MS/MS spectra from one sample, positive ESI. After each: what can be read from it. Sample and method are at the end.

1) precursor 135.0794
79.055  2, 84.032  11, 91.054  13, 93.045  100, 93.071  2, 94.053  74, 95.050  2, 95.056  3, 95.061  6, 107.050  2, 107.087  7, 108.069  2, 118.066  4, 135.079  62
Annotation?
Tentative composition C9H11O+. This scan alone may not settle the call. Much of the strong signal is not assigned to this ion. tR 0.0 min.

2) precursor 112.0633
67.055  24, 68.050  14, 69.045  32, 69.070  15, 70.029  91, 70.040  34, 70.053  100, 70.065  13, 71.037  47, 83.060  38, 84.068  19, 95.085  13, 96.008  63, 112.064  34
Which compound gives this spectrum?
Precursor loses CO to 84.068, C2H2O to 70.053. Small ions: 83.060 C4H7N2+, 70.065 C4H8N+, 70.029 C3H4NO+, 69.045 C3H5N2+, 68.050 C4H6N+, 67.055 C5H7+. tR 0.1 min.

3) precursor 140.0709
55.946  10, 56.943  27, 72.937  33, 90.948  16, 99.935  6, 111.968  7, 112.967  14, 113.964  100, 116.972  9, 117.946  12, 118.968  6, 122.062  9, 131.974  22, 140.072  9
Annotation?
Likely inorganic or metal-containing ion. This scan alone may not settle the call. Estimated probability 0.78. tR 0.1 min.

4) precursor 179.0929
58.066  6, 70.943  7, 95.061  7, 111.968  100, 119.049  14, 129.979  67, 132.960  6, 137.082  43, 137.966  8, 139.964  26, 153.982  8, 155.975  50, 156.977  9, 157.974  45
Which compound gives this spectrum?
Tentative composition C8H11N4O+. This scan alone may not settle the call. Much of the strong signal is not assigned to this ion. tR 0.1 min.

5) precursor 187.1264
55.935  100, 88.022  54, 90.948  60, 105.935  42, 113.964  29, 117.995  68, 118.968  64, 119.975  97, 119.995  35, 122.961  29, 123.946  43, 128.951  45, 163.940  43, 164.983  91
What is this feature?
Likely inorganic or metal-containing ion. This scan alone may not settle the call. Estimated probability 0.78. tR 0.1 min.

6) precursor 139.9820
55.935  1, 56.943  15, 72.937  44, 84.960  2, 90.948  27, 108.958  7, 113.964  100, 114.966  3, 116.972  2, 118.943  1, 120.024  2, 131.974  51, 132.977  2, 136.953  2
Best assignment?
Likely inorganic or metal-containing ion. Estimated probability 0.80. tR 0.1 min.

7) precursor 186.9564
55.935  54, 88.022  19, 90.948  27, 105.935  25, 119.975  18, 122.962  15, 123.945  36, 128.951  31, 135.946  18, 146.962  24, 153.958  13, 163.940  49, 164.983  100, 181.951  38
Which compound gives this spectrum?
Likely inorganic or metal-containing ion. Estimated probability 0.80. tR 0.1 min.

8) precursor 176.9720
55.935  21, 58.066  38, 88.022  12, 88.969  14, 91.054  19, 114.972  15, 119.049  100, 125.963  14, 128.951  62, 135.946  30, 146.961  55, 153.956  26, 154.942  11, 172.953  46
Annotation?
Likely inorganic or metal-containing ion. Estimated probability 0.80. tR 0.1 min.

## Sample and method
Species: Mus musculus
Mass spectrometer: Q-Exactive
Study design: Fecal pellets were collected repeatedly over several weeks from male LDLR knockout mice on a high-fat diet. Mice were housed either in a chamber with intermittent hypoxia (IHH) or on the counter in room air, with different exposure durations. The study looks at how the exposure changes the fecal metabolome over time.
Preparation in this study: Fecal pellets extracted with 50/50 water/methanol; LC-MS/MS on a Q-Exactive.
Cage: 12
Treatment: room air control
Material: feces
Time: collection 8
Setting: On counter
Genotype: LDLR knockout
Dose: 4 weeks
Extract: 50/50 water/methanol
Medium: high-fat diet
Latitude and longitude as deposited: 32.84 N, 117.26 W
Dataset: Mouse Fecal Metabolites
